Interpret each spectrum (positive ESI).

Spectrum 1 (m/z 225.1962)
55.055 | 6 C4H7+; 61.040 | 16; 69.034 | 7 C4H5O+; 81.070 | 6 C6H9+; 83.086 | 11 C6H11+; 93.070 | 7 C7H9+; 95.050 | 6 C6H7O+; 95.086 | 7 C7H11+; 100.112 | 51 C6H14N+; 105.070 | 9 C8H9+; 107.086 | 10 C8H11+; 109.065 | 12 C7H9O+; 109.102 | 10 C8H13+; 119.086 | 11 C9H11+; 121.065 | 6 C8H9O+; 121.102 | 8 C9H13+; 123.081 | 11 C8H11O+; 133.101 | 13 C10H13+ (C3H12N2O lost); 137.096 | 9 C9H13O+ (C4H12N2 lost); 143.118 | 14 C7H15N2O+ (C6H10 lost); 147.080 | 8; 147.117 | 8 C11H15+ (C2H10N2O lost); 151.075 | 11; 151.112 | 6 C10H15O+ (C3H10N2 lost); 155.086 | 7; 165.091 | 16; 165.128 | 9 C11H17O+ (C2H8N2 lost); 169.101 | 14; 179.106 | 8; 183.117 | 20; 193.122 | 8; 197.096 | 9; 197.133 | 17; 207.137 | 7; 210.103 | 9; 225.196 | 100 C13H25N2O+ precursor
What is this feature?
Tentatively Dicyclohexylurea, O=C(NC1CCCCC1)NC1CCCCC1 (C13H24N2O, [M+H]+). (p = 0.61). RT = 475 s.
Chance of each structure for C13H24N2O [M+H]+: Dicyclohexylurea, O=C(NC1CCCCC1)NC1CCCCC1 0.61; something else 0.39

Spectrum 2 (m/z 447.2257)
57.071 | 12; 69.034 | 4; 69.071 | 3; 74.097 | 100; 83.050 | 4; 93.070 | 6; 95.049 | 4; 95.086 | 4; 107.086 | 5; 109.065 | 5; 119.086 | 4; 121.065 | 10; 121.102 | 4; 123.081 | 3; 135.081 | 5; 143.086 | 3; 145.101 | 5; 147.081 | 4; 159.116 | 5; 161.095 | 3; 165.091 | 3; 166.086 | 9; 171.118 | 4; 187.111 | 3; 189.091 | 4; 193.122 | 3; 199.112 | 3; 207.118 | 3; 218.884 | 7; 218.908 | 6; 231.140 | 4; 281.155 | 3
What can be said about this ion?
Small ions: 121.065 C8H9O+, 109.065 C7H9O+, 93.070 C7H9+, 74.097 C4H12N+. RT = 476 s

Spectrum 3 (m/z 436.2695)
57.071 | 12 C4H9+; 57.087 | 4; 74.097 | 100 C4H12N+; 127.162 | 4; 131.086 | 4; 161.096 | 4 C11H13O+
Identity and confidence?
Ion formula probably C24H38NO6+. A better scan would help confirm this. (p = 0.85). RT = 501 s

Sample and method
Source given for the study: environmental samples
Instrument: Q Exactive HF
Preparation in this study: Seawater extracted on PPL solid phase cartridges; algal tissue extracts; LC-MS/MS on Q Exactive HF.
Material: seawater dissolved organic matter
Extract: PPL solid phase extraction
Water position: Mid_water
Setting: kelp forest site 2
Dataset: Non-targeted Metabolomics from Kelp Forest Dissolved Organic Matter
